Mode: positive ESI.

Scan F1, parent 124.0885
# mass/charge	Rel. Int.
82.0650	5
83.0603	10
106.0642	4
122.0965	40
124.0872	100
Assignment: Best ion formula, uncertain: C6H10N3+. Eluted at 1166 s.

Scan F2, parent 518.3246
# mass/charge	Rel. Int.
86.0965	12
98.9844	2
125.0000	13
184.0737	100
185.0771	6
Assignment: Ion C26H49NO7P+, likely [M+H]+ of C26H48NO7P; structure open. Confidence 0.77. Eluted at 985 s.
Peak formulas, by exact mass: m/z 184.0737 C5H15NO4P+ | m/z 125.0000 C2H6O4P+ | m/z 86.0965 C5H12N+

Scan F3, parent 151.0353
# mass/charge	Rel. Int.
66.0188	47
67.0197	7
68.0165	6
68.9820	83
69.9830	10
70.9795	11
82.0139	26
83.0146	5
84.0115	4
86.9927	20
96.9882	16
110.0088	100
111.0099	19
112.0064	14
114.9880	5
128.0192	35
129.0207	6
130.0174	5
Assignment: Likely magnesium adduct ion: MgC5H7N2O2+. Confidence 0.53. Eluted at 62 s.

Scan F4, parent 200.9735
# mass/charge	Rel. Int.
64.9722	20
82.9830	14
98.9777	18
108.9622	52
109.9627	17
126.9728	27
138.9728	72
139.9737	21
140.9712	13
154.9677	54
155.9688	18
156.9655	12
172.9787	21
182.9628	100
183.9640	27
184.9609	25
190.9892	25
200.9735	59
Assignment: Reads as inorganic or metal-containing ion. Confidence 0.80. Eluted at 64 s.

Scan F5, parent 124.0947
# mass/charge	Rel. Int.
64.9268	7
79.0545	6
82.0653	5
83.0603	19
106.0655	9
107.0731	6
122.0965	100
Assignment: Not annotated. Eluted at 1271 s.

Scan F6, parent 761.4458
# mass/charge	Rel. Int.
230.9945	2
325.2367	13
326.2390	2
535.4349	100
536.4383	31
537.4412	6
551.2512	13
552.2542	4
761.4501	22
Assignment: A weak lead: SQDG 28:0, C37H70O12S, [M+Na]+. A better scan would help confirm this. Confidence 0.64. Eluted at 1169 s.

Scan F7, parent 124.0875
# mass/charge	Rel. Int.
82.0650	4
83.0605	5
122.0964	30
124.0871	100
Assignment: Best ion formula, uncertain: C6H10N3+. Eluted at 1188 s.

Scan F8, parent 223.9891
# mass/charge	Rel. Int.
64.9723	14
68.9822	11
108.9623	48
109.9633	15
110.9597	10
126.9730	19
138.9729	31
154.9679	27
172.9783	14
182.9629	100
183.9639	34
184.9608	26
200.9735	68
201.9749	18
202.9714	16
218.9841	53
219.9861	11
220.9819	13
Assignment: Reads as inorganic or metal-containing ion. Confidence 0.80. Eluted at 65 s.

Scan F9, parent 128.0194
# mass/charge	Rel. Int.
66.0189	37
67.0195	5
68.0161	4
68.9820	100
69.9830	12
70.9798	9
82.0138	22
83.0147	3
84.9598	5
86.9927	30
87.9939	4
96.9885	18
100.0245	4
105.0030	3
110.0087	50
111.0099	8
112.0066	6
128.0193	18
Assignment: Likely magnesium adduct ion: MgC3H6NO3+. Confidence 0.56. Eluted at 65 s.

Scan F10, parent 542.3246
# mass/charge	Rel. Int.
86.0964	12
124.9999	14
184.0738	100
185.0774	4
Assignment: The ion is C28H49NO7P+. Class: Glycerophospholipids. Confidence 1.00. Eluted at 974 s.
Peak formulas, by exact mass: m/z 184.0738 C5H15NO4P+ | m/z 124.9999 C2H6O4P+ | m/z 86.0964 C5H12N+

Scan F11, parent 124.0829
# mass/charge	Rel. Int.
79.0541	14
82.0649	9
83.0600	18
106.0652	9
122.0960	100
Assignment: Not annotated. Eluted at 1249 s.

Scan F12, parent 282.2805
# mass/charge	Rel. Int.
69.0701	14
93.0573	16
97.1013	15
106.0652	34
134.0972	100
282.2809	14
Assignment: The ion is C18H36NO+. A better scan would help confirm this. Eluted at 1144 s.

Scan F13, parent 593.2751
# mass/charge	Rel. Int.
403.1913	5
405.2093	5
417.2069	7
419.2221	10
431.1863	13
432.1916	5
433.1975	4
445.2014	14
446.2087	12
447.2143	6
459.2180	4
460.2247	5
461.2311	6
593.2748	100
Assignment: Ion C35H37N4O5+, likely [M+H]+ of C35H36N4O5; structure open. Confidence 0.78. Eluted at 1160 s.
Peak formulas, by exact mass: m/z 593.2748 C35H37N4O5+ (precursor) | m/z 460.2247 C27H30N3O4+ | m/z 447.2143 C26H29N3O4+• | m/z 446.2087 C26H28N3O4+

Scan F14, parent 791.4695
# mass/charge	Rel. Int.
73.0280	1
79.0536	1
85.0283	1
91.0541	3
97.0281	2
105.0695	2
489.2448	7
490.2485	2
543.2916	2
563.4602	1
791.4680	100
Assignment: By mass alone: 105.0695 C8H9+, 91.0541 C7H7+, 85.0283 C4H5O2+, 79.0536 C6H7+, 73.0280 C3H5O2+. Often a marker: 91.0541 (benzyl or tropylium); isomers are possible. Eluted at 1227 s.

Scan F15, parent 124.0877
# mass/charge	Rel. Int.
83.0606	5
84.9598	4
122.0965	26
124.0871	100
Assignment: Best ion formula, uncertain: C6H10N3+. A better scan would help confirm this. Eluted at 1081 s.

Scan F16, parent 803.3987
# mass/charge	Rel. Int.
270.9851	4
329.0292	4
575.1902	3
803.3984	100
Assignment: Best ion formula, uncertain: C44H60NaO12+. A better scan would help confirm this. Confidence 0.81. Eluted at 1235 s.
Peak formulas, by exact mass: m/z 803.3984 C44H60NaO12+ (precursor) | m/z 575.1902 C30H32NaO10+ | m/z 329.0292 C16H9O8+

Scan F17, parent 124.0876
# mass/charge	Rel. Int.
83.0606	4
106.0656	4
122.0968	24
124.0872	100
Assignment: Ion C6H10N3+, likely [M+H]+ of C6H9N3; structure open. Eluted at 1130 s.

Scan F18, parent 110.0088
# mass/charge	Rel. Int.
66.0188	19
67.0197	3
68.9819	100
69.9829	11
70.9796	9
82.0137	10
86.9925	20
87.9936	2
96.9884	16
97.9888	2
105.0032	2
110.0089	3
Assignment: Likely magnesium adduct ion: MgC3H4NO2+. Confidence 0.73. Eluted at 64 s.

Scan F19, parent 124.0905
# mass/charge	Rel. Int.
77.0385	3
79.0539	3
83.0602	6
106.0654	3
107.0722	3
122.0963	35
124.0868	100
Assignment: No confident match or formula. Eluted at 1223 s.

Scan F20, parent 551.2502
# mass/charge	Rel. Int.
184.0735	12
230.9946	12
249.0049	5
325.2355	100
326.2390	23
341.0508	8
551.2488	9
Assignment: A weak lead: SQMG 14:0, C23H44O11S, [M+Na]+. Confidence 0.53. Eluted at 858 s.
Peak formulas, by exact mass: m/z 551.2488 C23H44NaO11S+ (precursor) | m/z 341.0508 C9H18NaO10S+ | m/z 325.2355 C17H34NaO4+ | m/z 249.0049 C6H10NaO7S+ | m/z 230.9946 C6H8NaO6S+ | m/z 184.0735 C9H12O4+•

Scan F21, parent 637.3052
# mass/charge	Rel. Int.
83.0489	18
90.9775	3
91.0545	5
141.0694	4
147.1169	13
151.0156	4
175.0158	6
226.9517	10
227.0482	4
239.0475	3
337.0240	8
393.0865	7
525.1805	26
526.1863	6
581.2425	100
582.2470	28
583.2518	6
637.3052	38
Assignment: Best ion formula, uncertain: C33H51O8P2+. Confidence 0.70. Eluted at 1125 s.
Peak formulas, by exact mass: m/z 637.3052 C33H51O8P2+ (precursor) | m/z 581.2425 C29H43O8P2+ loss of C4H8 | m/z 525.1805 C25H35O8P2+ | m/z 393.0865 C15H23O8P2+ | m/z 337.0240 C11H15O8P2+ | m/z 226.9517 C4H5O7P2+ | m/z 175.0158 C6H8O4P+ | m/z 151.0156 C4H8O4P+ | m/z 147.1169 C11H15+ | m/z 91.0545 C7H7+ | m/z 83.0489 C5H7O+
Chance of each structure for C33H50O8P2 [M+H]+: 0.48 CC(C)(C)c1ccc(OP2(=O)OCC3(CO2)COP(=O)(Oc2ccc(C(C)(C)C)cc2C(C)(C)C)OC3)c(C(C)(C)C)c1 | 0.52 something else

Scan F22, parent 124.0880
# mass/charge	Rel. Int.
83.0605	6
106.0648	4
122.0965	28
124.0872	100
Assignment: Ion C6H10N3+, likely [M+H]+ of C6H9N3; structure open. Eluted at 1102 s.

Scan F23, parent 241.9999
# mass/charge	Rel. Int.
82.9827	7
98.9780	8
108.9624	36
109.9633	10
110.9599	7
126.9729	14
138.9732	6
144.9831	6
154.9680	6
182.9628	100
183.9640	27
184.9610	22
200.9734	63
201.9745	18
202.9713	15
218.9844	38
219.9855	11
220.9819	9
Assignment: Reads as inorganic or metal-containing ion. Confidence 0.80. Eluted at 65 s.

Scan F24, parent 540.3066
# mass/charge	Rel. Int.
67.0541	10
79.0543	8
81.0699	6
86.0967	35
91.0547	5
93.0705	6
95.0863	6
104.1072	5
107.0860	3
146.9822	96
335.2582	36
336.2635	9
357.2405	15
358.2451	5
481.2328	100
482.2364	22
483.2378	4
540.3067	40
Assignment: A weak lead: LPC 18:3, C26H48NO7P, [M+Na]+. Confidence 0.63. Eluted at 985 s.
Peak formulas, by exact mass: m/z 540.3067 C26H48NNaO7P+ (precursor) | m/z 481.2328 C23H39NaO7P+ loss of C3H9N | m/z 335.2582 C21H35O3+ | m/z 146.9822 C2H5NaO4P+ | m/z 104.1072 C5H14NO+ | m/z 95.0863 C7H11+ | m/z 93.0705 C7H9+ | m/z 91.0547 C7H7+ | m/z 86.0967 C5H12N+ | m/z 81.0699 C6H9+ | m/z 79.0543 C6H7+ | m/z 67.0541 C5H7+

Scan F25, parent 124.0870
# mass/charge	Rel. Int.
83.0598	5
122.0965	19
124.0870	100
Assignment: Best ion formula, uncertain: C6H10N3+. Eluted at 1030 s.

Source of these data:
Organism or sample type: Pseudo-nitzschia multistriata
Instrument: Bruker Daltonics maXis series
Study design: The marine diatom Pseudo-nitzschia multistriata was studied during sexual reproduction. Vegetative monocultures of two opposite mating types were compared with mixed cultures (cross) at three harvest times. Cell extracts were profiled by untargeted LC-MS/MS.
Material: cell pellet endo-metabolites
Medium: artificial sea water
Project: MetaboLights MTBLS1714 - GNPS A metabolomics exploration of the sexual phase in the marine diatom Pseudo-nitzschia multistriata
Tags: GNPS Metabolomics MetaboLights
